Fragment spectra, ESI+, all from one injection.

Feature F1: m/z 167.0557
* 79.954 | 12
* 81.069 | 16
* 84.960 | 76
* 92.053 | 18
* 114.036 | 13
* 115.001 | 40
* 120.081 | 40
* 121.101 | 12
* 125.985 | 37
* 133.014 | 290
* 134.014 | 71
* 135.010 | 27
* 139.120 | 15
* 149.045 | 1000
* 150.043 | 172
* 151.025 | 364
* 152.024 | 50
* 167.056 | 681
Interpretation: Best ion formula, uncertain: C6H15OS2+. This ion alone may not settle the call. tR 2.8 min.
Fragment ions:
  133.014 C5H9S2+
  149.045 C6H13S2+
  151.025 C5H11OS2+
  167.056 C6H15OS2+ precursor

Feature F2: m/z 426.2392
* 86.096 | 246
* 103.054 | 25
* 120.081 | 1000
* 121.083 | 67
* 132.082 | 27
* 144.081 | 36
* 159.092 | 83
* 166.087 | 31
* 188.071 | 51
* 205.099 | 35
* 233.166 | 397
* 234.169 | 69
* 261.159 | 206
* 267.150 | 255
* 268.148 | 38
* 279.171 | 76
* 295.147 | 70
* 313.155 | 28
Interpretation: [M+H]+ of C24H31N3O4; a weak lead is Leu-Phe-Phe, CC(C)CC(N)C(=O)NC(Cc1ccccc1)C(=O)NC(Cc1ccccc1)C(=O)O or something close to it. Class: Polypeptides. tR 2.9 min.
Chance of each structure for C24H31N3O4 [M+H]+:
  25% Phe-Leu-Phe, CC(C)CC(NC(=O)C(N)Cc1ccccc1)C(=O)NC(Cc1ccccc1)C(=O)O
  14% Leu-Phe-Phe, CC(C)CC(N)C(=O)NC(Cc1ccccc1)C(=O)NC(Cc1ccccc1)C(=O)O
  4% Phe-Phe-Leu, CC(C)CC(NC(=O)C(Cc1ccccc1)NC(=O)C(N)Cc1ccccc1)C(=O)O
  3% Phe-Ile-Phe, CCC(C)C(NC(=O)C(N)Cc1ccccc1)C(=O)NC(Cc1ccccc1)C(=O)O
  54% something else
Fragment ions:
  86.096 C5H12N+
  120.081 C8H10N+
  159.092 C10H11N2+
  188.071 C11H10NO2+
  233.166 C14H21N2O+
  261.159 C15H21N2O2+
  267.150 C17H19N2O+
  279.171 C15H23N2O3+
  295.147 C23H19+

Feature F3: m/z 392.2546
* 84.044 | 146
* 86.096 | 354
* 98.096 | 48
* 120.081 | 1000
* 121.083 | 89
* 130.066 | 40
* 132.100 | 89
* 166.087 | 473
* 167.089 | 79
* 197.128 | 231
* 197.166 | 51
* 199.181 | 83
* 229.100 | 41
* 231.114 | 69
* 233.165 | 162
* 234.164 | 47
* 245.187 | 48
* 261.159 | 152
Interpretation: [M+H]+ of C21H33N3O4; a weak lead is Phe-Leu-Ile, CCC(C)C(NC(=O)C(CC(C)C)NC(=O)C(N)Cc1ccccc1)C(=O)O or something close to it. tR 2.8 min.
Fragment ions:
  84.044 C4H6NO+
  86.096 C5H12N+
  98.096 C6H12N+
  120.081 C8H10N+
  166.087 C9H12NO2+
  197.128 C10H17N2O2+
  197.166 C11H21N2O+
  199.181 C11H23N2O+
  231.114 C13H15N2O2+
  233.165 C14H21N2O+
  245.187 C12H25N2O3+
  261.159 C15H21N2O2+

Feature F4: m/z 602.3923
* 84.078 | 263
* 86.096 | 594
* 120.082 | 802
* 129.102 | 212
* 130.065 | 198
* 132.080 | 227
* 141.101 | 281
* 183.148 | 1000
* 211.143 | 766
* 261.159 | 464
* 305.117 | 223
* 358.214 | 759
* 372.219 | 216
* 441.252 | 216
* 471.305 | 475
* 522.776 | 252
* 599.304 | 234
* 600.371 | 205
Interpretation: By mass alone: 130.065 C9H8N+, 120.082 C8H10N+, 86.096 C5H12N+. tR 3.1 min.

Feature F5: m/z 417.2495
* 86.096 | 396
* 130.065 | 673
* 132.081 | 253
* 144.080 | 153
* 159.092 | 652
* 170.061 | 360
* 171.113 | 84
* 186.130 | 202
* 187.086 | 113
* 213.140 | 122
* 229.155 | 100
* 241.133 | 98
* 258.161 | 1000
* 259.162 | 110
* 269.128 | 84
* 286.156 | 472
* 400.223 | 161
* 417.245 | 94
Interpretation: [M+H]+ of C22H32N4O4; a weak lead is CCC(C)C(NC(=O)C(NC(=O)C(N)Cc1c[nH]c2ccccc12)C(C)C)C(=O)O or something close to it. tR 2.8 min.
Chance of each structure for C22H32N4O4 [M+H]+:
  37% CCC(C)C(NC(=O)C(NC(=O)C(N)Cc1c[nH]c2ccccc12)C(C)C)C(=O)O
  17% CC(C)CC(NC(=O)C(NC(=O)C(N)Cc1c[nH]c2ccccc12)C(C)C)C(=O)O
  46% something else
Fragment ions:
  86.096 C5H12N+
  130.065 C9H8N+
  132.081 C9H10N+
  144.080 C10H10N+
  159.092 C10H11N2+
  170.061 C11H8NO+
  171.113 C8H15N2O2+
  187.086 C11H11N2O+
  213.140 C14H17N2+
  229.155 C11H21N2O3+
  241.133 C15H17N2O+
  258.161 C15H20N3O+
  269.128 C16H17N2O2+
  286.156 C16H20N3O2+
  400.223 C22H30N3O4+

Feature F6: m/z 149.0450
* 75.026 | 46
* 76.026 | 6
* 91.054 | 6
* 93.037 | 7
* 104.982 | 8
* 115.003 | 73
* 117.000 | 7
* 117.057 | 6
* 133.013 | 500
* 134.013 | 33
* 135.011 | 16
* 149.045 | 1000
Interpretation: Best ion formula, uncertain: C5H9O5+. A better scan would help confirm this. tR 2.8 min.
Fragment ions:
  115.003 C4H3O4+
  133.013 C4H5O5+
  149.045 C5H9O5+ precursor

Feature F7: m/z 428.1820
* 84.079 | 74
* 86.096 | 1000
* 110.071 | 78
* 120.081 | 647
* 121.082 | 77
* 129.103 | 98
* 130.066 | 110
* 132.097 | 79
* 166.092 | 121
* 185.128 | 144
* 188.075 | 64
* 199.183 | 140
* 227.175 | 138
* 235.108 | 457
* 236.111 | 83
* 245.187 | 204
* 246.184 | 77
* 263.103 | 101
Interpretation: [M+H]+ of C22H25N3O6; a weak lead is Asp-Phe-Phe, NC(CC(=O)O)C(=O)NC(Cc1ccccc1)C(=O)NC(Cc1ccccc1)C(=O)O or something close to it. tR 2.8 min.
Fragment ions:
  86.096 C5H12N+
  110.071 C5H8N3+
  120.081 C8H10N+
  129.103 C6H13N2O+
  130.066 C9H8N+
  185.128 C9H17N2O2+
  235.108 C12H15N2O3+
  263.103 C13H15N2O4+

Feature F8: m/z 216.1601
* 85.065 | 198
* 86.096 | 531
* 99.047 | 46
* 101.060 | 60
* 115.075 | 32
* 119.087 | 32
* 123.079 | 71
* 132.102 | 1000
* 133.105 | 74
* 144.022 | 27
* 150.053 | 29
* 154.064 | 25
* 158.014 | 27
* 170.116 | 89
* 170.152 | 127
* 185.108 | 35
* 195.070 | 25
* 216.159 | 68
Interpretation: Ion C11H22NO3+, likely [M+H]+ of C11H21NO3; structure open. Class: Carboxylic acids and derivatives. A better scan would help confirm this. tR 3.0 min.
Chance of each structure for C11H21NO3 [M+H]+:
  5% 2-(pentanoylamino)hexanoic acid, CCCCC(=O)NC(CCCC)C(=O)O
  4% 4-methyl-2-(2-methylbutanoylamino)pentanoic acid, CCC(C)C(=O)NC(CC(C)C)C(=O)O
  3% 4-methyl-2-(pentanoylamino)pentanoic acid, CCCCC(=O)NC(CC(C)C)C(=O)O (in silico)
  88% something else
Fragment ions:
  85.065 C5H9O+
  86.096 C5H12N+
  101.060 C5H9O2+
  132.102 C6H14NO2+
  216.159 C11H22NO3+ precursor

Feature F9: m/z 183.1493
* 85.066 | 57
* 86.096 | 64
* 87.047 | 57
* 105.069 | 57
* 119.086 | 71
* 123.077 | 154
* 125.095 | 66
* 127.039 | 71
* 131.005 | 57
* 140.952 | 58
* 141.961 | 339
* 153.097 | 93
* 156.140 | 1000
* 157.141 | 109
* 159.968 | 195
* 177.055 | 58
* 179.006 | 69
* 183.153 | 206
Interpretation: Composition C10H19N2O+; not identified further. A better scan would help confirm this. tR 3.0 min.

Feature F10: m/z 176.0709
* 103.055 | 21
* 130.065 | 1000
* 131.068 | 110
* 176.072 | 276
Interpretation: Likely Indole-3-acetic acid, O=C(O)Cc1c[nH]c2ccccc12 (C10H9NO2, [M+H]+). Class: Indoles and derivatives. tR 2.8 min.
Chance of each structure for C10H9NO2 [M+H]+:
  71% Indole-3-acetic acid, O=C(O)Cc1c[nH]c2ccccc12
  29% something else
Fragment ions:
  130.065 C9H8N+ indolylmethyl (quinolinium)
  176.072 C10H10NO2+ precursor

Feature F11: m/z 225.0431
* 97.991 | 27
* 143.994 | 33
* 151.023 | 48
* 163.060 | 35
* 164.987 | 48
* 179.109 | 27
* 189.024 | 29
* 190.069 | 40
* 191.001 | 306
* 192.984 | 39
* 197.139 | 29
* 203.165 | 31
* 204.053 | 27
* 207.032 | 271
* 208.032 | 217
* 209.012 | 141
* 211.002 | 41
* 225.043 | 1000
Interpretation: Neutral losses: H2O to 207.032. tR 2.9 min.

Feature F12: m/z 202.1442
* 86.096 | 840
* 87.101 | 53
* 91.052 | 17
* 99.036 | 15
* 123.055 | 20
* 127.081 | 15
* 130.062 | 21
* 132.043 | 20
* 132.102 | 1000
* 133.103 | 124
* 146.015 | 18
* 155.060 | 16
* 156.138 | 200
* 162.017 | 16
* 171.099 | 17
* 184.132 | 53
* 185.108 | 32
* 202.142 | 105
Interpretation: Ion C10H20NO3+, likely [M+H]+ of C10H19NO3; structure open. Class: Carboxylic acids and derivatives. A better scan would help confirm this. tR 2.9 min.
Fragment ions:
  86.096 C5H12N+
  132.102 C6H14NO2+
  156.138 C9H18NO+
  202.142 C10H20NO3+ precursor

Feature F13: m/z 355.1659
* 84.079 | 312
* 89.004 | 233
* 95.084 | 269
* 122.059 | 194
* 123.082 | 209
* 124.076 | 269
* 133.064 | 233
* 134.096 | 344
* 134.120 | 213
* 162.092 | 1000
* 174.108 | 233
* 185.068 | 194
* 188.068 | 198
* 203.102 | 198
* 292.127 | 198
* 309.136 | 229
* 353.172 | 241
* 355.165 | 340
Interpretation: Ion C20H23N2O4+, likely [M+H]+ of C20H22N2O4; structure open. tR 3.0 min.

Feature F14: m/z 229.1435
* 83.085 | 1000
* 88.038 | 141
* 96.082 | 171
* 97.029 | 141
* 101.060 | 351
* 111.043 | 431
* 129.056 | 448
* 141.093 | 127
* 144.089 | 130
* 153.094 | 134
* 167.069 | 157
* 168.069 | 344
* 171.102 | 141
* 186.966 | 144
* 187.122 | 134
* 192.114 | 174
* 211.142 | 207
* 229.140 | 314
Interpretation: Best ion formula, uncertain: C12H21O4+. tR 2.9 min.

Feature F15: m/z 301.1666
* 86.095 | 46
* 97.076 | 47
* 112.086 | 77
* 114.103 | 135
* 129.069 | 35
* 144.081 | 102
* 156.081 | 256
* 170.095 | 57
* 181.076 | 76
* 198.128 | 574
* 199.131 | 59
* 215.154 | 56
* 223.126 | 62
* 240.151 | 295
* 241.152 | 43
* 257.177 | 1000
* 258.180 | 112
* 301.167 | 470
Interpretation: Best ion formula, uncertain: C16H21N4O2+. tR 2.8 min.
Fragment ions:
  97.076 C5H9N2+
  112.086 C5H10N3+
  114.103 C5H12N3+
  144.081 C10H10N+
  156.081 C11H10N+
  181.076 C12H9N2+
  198.128 C14H16N+
  215.154 C14H19N2+
  240.151 C15H18N3+
  257.177 C15H21N4+
  301.167 C16H21N4O2+ precursor

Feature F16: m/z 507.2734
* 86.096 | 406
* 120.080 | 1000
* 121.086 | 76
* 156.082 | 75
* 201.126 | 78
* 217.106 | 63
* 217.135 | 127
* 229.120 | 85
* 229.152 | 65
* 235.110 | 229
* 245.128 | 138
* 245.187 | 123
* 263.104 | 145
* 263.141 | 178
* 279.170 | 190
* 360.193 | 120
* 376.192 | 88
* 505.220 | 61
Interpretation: By mass alone: 120.080 C8H10N+, 86.096 C5H12N+. tR 2.9 min.

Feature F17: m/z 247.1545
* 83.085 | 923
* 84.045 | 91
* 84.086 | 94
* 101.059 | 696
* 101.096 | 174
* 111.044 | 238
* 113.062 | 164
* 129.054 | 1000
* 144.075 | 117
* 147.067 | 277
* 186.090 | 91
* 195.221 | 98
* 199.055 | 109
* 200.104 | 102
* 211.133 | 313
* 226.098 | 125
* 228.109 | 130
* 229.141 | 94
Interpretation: Best ion formula, uncertain: C12H23O5+. tR 2.9 min.
Chance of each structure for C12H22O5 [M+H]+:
  8% 6-(4-hydroxyhexoxy)-6-oxohexanoic acid, CCC(O)CCCOC(=O)CCCCC(=O)O
  7% 6-(3-hydroxyhexoxy)-6-oxohexanoic acid, CCCC(O)CCOC(=O)CCCCC(=O)O
  5% 6-(5-hydroxyhexoxy)-6-oxohexanoic acid, CC(O)CCCCOC(=O)CCCCC(=O)O
  4% 6-(6-hydroxyhexoxy)-6-oxohexanoic acid, O=C(O)CCCCC(=O)OCCCCCCO (in silico)
  3% COC(=O)CCCCCCC(=O)OCCCO (in silico)
  73% something else
Fragment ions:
  83.085 C6H11+
  101.059 C5H9O2+
  101.096 C6H13O+
  111.044 C6H7O2+
  211.133 C12H19O3+

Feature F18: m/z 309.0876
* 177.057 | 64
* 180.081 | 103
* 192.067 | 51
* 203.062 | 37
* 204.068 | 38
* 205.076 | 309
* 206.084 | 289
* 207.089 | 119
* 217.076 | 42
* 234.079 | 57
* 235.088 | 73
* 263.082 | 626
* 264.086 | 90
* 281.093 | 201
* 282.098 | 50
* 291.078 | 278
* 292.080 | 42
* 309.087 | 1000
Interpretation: Tentatively Flazin, O=C(O)c1cc2c([nH]c3ccccc32)c(-c2ccc(CO)o2)n1 (C17H12N2O4, [M+H]+). tR 3.0 min.
Chance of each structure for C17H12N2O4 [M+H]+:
  51% Flazin, O=C(O)c1cc2c([nH]c3ccccc32)c(-c2ccc(CO)o2)n1
  3% O=C1c2ncccc2-c2[nH]c(=O)c3cc(CO)c(CO)cc3c21
  46% something else
Fragment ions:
  177.057 C13H7N+•
  180.081 C13H10N+
  205.076 C14H9N2+
  206.084 C14H10N2+•
  217.076 C15H9N2+
  235.088 C15H11N2O+
  263.082 C16H11N2O2+
  281.093 C16H13N2O3+
  291.078 C17H11N2O3+
  309.087 C17H13N2O4+ precursor

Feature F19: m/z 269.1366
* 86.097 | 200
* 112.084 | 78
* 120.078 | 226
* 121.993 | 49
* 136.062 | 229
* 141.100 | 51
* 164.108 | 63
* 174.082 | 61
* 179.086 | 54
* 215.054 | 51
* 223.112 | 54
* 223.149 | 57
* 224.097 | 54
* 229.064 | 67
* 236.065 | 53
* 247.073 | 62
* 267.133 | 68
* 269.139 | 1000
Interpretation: By mass alone: 164.108 C10H14NO+, 86.097 C5H12N+. tR 3.0 min.

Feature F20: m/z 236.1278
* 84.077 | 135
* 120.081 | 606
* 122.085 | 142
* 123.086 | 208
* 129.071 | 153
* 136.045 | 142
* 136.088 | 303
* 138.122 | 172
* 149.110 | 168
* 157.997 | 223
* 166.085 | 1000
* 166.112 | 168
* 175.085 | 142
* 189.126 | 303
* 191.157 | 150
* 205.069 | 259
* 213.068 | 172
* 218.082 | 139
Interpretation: Composition C13H18NO3+; not identified further. A better scan would help confirm this. tR 3.0 min.

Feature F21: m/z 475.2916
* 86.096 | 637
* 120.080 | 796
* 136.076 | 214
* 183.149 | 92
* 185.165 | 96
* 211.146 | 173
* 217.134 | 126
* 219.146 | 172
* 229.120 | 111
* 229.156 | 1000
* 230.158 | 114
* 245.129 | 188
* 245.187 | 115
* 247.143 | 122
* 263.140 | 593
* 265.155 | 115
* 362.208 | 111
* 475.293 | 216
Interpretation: Best ion formula, uncertain: C25H39N4O5+. tR 2.8 min.
Fragment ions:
  86.096 C5H12N+
  120.080 C8H10N+
  136.076 C8H10NO+
  183.149 C10H19N2O+
  185.165 C10H21N2O+
  217.134 C13H17N2O+
  219.146 C8H19N4O3+
  229.120 C10H17N2O4+
  229.156 C11H21N2O3+
  245.129 C14H17N2O2+
  245.187 C12H25N2O3+
  247.143 C14H19N2O2+
  263.140 C14H19N2O3+
  265.155 C14H21N2O3+
  362.208 C19H28N3O4+
  475.293 C25H39N4O5+ precursor

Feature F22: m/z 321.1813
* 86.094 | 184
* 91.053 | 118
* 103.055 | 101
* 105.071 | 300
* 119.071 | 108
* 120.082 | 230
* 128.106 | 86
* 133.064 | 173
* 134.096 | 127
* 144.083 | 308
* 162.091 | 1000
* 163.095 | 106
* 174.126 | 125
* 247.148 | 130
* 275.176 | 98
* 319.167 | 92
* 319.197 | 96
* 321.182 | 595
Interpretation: Ion C17H25N2O4+, likely [M+H]+ of C17H24N2O4; structure open. Class: Carboxylic acids and derivatives. tR 2.9 min.
Fragment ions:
  103.055 C8H7+
  105.071 C8H9+
  119.071 C5H11O3+
  134.096 C9H12N+
  162.091 C10H12NO+
  275.176 C16H23N2O2+
  321.182 C17H25N2O4+ precursor

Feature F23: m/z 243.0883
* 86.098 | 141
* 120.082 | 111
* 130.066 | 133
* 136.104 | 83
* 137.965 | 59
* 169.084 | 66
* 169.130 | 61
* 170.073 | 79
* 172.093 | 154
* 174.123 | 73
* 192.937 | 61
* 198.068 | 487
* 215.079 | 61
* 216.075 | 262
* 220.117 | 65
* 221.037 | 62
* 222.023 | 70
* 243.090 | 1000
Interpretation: Neutral losses: CH3NO to 198.068. By mass alone: 130.066 C9H8N+. tR 2.8 min.

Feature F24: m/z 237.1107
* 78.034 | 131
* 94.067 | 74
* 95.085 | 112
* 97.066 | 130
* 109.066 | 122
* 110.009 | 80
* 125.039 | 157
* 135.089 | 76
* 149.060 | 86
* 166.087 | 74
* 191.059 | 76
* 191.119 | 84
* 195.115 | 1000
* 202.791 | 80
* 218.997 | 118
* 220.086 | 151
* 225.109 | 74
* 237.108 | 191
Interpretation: Best ion formula, uncertain: C11H18NaO4+. A better scan would help confirm this. tR 3.1 min.

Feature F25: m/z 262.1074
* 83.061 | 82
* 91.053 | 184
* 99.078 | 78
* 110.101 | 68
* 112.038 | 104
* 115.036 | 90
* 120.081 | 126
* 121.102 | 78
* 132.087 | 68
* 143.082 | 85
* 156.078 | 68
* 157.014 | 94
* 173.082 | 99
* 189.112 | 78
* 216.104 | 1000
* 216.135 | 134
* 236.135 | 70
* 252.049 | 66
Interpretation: Best ion formula, uncertain: C14H16NO4+. tR 2.9 min.

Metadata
Sample origin: Eggerthella lenta
Acquired on: maXis
Preparation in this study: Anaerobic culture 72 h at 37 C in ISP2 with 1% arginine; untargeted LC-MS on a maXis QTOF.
Method: maXis
Time: 72 h
Setting: anaerobic, 37 C
Medium: ISP2 with 1% arginine
Strain: Valencia
Data set: UCSF E lenta cultures of 30 isolates
Tags: culture
